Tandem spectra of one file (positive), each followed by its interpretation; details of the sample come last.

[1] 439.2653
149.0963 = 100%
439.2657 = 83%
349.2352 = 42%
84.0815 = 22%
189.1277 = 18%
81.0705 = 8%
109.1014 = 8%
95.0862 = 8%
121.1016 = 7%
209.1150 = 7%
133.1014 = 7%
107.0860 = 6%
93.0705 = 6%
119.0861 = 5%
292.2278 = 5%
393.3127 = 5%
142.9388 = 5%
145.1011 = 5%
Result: Ranked ion formulas (unconfirmed): C19H39N2O9+, score 0.63. Under C19H39N2O9+: assigned ions: 349.2352 C16H33N2O6+, 292.2278 C18H30NO2+, 189.1277 C13H17O+, 149.0963 C10H13O+, 145.1011 C11H13+, 133.1014 C10H13+, 121.1016 C9H13+, 119.0861 C9H11+, 109.1014 C8H13+, 107.0860 C8H11+, 95.0862 C7H11+, 93.0705 C7H9+, 84.0815 C5H10N+, 81.0705 C6H9+. tR 7.1 min.

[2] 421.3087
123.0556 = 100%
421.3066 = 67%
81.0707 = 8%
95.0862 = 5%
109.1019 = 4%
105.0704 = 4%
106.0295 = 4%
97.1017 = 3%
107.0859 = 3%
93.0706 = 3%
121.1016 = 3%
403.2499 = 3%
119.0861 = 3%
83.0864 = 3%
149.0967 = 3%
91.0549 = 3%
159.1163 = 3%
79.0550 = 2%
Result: Fragments with one fitting formula: 123.0556 C6H7N2O+, 95.0862 C7H11+, 81.0707 C6H9+. tR 7.0 min.

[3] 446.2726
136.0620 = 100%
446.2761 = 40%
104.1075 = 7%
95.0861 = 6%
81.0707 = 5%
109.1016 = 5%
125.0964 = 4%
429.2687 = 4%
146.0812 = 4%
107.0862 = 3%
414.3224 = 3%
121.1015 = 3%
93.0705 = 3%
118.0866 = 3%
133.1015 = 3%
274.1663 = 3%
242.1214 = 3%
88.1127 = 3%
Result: Fragments with one fitting formula: 136.0620 C5H6N5+, 104.1075 C5H14NO+, 95.0861 C7H11+, 81.0707 C6H9+. tR 7.0 min.

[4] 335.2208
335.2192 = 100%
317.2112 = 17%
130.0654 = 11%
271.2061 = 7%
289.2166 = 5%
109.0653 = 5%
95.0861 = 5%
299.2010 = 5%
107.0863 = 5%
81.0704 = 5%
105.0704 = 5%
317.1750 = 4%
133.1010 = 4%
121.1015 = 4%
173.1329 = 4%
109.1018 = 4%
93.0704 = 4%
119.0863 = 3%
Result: Neutral losses: H2O to 317.2112, 2 H2O to 299.2010, CH2O2 to 289.2166, CH2O2 + H2O to 271.2061. Fragments with one fitting formula: 173.1329 C13H17+, 133.1010 C10H13+, 130.0654 C9H8N+, 121.1015 C9H13+, 119.0863 C9H11+, 109.1018 C8H13+, 109.0653 C7H9O+, 107.0863 C8H11+, 105.0704 C8H9+, 95.0861 C7H11+, 93.0704 C7H9+, 81.0704 C6H9+. tR 7.1 min.

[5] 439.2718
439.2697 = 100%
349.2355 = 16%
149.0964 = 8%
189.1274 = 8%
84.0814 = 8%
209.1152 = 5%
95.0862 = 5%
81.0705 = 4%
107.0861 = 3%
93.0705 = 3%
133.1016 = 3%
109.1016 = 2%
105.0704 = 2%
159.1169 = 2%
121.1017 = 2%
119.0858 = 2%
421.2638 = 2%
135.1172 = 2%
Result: Fragments with one fitting formula: 159.1169 C12H15+, 149.0964 C10H13O+, 135.1172 C10H15+, 133.1016 C10H13+, 121.1017 C9H13+, 119.0858 C9H11+, 109.1016 C8H13+, 107.0861 C8H11+, 105.0704 C8H9+, 95.0862 C7H11+, 93.0705 C7H9+, 84.0814 C5H10N+, 81.0705 C6H9+. tR 7.0 min.

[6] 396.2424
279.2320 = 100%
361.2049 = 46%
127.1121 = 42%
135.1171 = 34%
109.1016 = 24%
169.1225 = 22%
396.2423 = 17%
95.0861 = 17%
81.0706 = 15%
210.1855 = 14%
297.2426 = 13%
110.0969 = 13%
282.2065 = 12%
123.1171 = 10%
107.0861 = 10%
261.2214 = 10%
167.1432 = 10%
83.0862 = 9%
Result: Likely formula C18H34O6S ([M+NH4]+, ion C18H38NO6S+). (p = 0.77). tR 7.0 min.
Candidates for C18H34O6S [M+NH4]+, with the chance of each: 9-(3-heptyloxiran-2-yl)-9-sulfononanoic acid, CCCCCCCC1OC1C(CCCCCCCC(=O)O)S(=O)(=O)O (0.04) | CCCCCCCC(=O)CC(CCCCCCCC(=O)O)S(=O)(=O)O (in silico) (0.04) | CCCCCCCC(=O)C(CCCCCCCCC(=O)O)S(=O)(=O)O (in silico) (0.03) | other (0.89)
Annotated peaks: 81.0706 C6H9+ | 83.0862 C6H11+ | 95.0861 C7H11+ | 107.0861 C8H11+ | 109.1016 C8H13+ | 123.1171 C9H15+ | 127.1121 C8H15O+ | 135.1171 C10H15+ | 167.1432 C11H19O+ | 169.1225 C10H17O2+ | 210.1855 C13H24NO+ | 282.2065 C16H28NO3+ | 297.2426 C18H33O3+ | 361.2049 C18H33O5S+ | 396.2423 precursor

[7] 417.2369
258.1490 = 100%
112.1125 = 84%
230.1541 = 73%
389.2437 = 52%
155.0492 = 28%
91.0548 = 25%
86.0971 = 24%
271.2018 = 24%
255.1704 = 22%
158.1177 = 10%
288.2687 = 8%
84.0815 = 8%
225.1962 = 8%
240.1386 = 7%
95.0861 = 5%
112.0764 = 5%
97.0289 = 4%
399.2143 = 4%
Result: Neutral losses: CO to 389.2437. Fragments with one fitting formula: 112.1125 C7H14N+, 95.0861 C7H11+, 91.0548 C7H7+, 86.0971 C5H12N+, 84.0815 C5H10N+. tR 7.1 min.

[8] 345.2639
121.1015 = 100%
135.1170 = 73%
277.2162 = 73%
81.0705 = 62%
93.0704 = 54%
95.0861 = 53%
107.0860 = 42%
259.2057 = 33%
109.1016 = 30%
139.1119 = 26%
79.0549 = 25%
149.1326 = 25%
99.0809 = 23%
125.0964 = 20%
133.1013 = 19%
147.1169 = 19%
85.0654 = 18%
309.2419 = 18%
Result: Tentatively the lipid FA 18:1;O3 methyl ester (C19H36O5, [M+H]+). (p = 0.53). tR 7.1 min.
Annotated peaks: 79.0549 C6H7+ | 81.0705 C6H9+ | 85.0654 C5H9O+ | 93.0704 C7H9+ | 95.0861 C7H11+ | 99.0809 C6H11O+ | 107.0860 C8H11+ | 109.1016 C8H13+ | 121.1015 C9H13+ | 125.0964 C8H13O+ | 133.1013 C10H13+ | 135.1170 C10H15+ | 139.1119 C9H15O+ | 147.1169 C11H15+ | 149.1326 C11H17+ | 259.2057 C18H27O+ | 277.2162 C18H29O2+ | 309.2419 C19H33O3+

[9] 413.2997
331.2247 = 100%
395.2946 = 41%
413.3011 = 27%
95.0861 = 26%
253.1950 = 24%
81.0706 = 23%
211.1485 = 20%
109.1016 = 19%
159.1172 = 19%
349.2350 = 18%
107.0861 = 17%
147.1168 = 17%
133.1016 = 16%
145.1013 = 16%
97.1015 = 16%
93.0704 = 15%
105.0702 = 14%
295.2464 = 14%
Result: Fragments with one fitting formula: 159.1172 C12H15+, 147.1168 C11H15+, 145.1013 C11H13+, 133.1016 C10H13+, 109.1016 C8H13+, 107.0861 C8H11+, 105.0702 C8H9+, 97.1015 C7H13+, 95.0861 C7H11+, 93.0704 C7H9+, 81.0706 C6H9+. tR 7.1 min.

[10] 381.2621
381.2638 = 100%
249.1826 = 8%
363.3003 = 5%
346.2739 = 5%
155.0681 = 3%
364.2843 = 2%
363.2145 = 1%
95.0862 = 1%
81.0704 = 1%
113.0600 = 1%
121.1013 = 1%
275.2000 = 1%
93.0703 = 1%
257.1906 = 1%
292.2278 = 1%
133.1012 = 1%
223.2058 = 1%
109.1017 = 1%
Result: Fragments with one fitting formula: 133.1012 C10H13+, 121.1013 C9H13+, 113.0600 C6H9O2+, 109.1017 C8H13+, 95.0862 C7H11+, 93.0703 C7H9+, 81.0704 C6H9+. tR 7.0 min.

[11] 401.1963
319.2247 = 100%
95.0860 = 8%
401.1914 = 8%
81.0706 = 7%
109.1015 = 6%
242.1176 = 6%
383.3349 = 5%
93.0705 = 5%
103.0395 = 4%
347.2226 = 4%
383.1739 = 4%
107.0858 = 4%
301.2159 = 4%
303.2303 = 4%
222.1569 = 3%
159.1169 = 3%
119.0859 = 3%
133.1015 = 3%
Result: Likely formula C18H34O6S ([M+Na]+, ion C18H34NaO6S+). Another ion of the same compound would help confirm this. (p = 0.72). tR 7.0 min.
Annotated peaks: 81.0706 C6H9+ | 93.0705 C7H9+ | 95.0860 C7H11+ | 103.0395 C4H7O3+ | 107.0858 C8H11+ | 109.1015 C8H13+ | 319.2247 C18H32NaO3+

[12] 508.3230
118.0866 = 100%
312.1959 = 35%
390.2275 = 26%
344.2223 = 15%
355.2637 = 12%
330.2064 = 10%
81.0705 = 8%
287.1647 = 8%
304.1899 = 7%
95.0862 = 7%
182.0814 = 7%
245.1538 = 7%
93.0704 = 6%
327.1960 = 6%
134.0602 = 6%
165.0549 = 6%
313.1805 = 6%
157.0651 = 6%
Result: Fragments with one fitting formula: 118.0866 C5H12NO2+, 95.0862 C7H11+, 93.0704 C7H9+, 81.0705 C6H9+. tR 7.0 min.

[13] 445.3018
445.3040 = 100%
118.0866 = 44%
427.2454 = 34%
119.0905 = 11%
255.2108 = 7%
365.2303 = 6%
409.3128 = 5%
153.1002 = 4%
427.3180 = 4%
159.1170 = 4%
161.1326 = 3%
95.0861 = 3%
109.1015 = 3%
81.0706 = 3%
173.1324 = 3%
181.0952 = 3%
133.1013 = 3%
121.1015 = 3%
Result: The ion is C24H42N2NaO4+. Another ion of the same compound would help confirm this. tR 7.1 min.

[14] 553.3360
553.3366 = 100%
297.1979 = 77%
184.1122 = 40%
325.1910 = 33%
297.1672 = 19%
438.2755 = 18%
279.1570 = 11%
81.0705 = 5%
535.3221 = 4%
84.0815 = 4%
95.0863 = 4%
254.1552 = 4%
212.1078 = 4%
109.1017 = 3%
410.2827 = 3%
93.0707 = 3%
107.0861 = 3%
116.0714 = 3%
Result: Best ion formula, uncertain: C26H45N6O7+. This spectrum alone may not be enough to confirm it. (p = 0.66). tR 7.1 min.
Candidates for C26H44N6O7 [M+H]+, with the chance of each: CC(C)CC(N)C(=O)N1CCCC1C(=O)NC(C(=O)N1CCCC1C(=O)NC(CCC(N)=O)C(=O)O)C(C)C (0.30) | CCC(C)C(N)C(=O)N1CCCC1C(=O)NC(C(=O)N1CCCC1C(=O)NC(CCC(N)=O)C(=O)O)C(C)C (in silico) (0.04) | other (0.66)
Annotated peaks: 81.0705 C6H9+ | 84.0815 C5H10N+ | 93.0707 C7H9+ | 95.0863 C7H11+ | 107.0861 C8H11+ | 109.1017 C8H13+ | 184.1122 C13H14N+ | 212.1078 C14H14NO+ | 254.1552 C17H20NO+ | 279.1570 C12H19N6O2+ | 297.1979 C19H25N2O+ | 410.2827 C25H36N3O2+ | 438.2755 C24H34N6O2+• | 553.3366 precursor

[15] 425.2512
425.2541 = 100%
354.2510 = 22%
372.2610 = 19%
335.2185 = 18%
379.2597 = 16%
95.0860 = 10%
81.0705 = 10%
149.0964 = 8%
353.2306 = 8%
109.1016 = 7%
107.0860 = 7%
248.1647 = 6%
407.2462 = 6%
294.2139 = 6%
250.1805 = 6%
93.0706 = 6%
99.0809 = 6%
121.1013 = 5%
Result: Fragments with one fitting formula: 149.0964 C10H13O+, 121.1013 C9H13+, 109.1016 C8H13+, 107.0860 C8H11+, 99.0809 C6H11O+, 95.0860 C7H11+, 93.0706 C7H9+, 81.0705 C6H9+. tR 7.1 min.

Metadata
Sample origin: Mus musculus
Instrument: Q Exactive
Study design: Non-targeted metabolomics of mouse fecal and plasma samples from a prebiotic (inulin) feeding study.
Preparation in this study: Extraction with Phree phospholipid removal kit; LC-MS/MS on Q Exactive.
Treatment: inulin prebiotic
Material: feces
Extract: Phree phospholipid removal kit
Project: Plasma and Fecal Samples
Accession: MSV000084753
